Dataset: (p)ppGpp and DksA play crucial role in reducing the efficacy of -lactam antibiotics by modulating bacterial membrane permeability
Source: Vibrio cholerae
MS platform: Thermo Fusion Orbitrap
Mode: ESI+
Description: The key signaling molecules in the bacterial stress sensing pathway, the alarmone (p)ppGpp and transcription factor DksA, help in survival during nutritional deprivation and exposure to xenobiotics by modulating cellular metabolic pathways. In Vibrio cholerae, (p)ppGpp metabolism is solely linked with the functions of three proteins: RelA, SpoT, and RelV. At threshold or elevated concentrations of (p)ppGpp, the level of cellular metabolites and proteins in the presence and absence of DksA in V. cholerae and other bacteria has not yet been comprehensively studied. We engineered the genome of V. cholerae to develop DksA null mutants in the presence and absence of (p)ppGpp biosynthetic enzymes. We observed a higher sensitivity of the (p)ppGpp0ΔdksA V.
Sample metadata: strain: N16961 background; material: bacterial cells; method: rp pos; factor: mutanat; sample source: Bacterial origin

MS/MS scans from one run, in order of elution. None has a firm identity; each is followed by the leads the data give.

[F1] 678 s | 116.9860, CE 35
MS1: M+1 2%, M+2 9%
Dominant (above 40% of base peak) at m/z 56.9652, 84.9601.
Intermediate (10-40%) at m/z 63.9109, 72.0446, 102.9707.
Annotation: Reads as inorganic or metal-containing ion. Estimated probability 0.80.

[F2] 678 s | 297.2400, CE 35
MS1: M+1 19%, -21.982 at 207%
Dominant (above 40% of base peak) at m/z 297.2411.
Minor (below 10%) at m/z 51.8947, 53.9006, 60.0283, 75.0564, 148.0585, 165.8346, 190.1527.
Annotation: Ion formula C16H34NaO3+; adduct and structure open. This ion alone may not settle the call.

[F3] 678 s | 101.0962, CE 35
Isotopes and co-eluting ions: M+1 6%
Dominant (above 40% of base peak) at m/z 59.0495 [C3H7O+ loss of C3H6].
Intermediate (10-40%) at m/z 69.0703 [C5H9+ loss of CH4O], 101.0965 [precursor].
Minor (below 10%) at m/z 55.0545.
Annotation: Ion C6H13O+, likely [M+H]+ of C6H12O; structure open. Class: Organooxygen compounds. Estimated probability 0.86.
Ranked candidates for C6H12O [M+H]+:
Methyl isobutyl ketone, CC(=O)CC(C)C (0.30)
1-methoxypent-1-ene, CCCC=COC (0.21)
1-methoxy-3-methylbut-1-ene, COC=CC(C)C (0.07)
other (0.42)
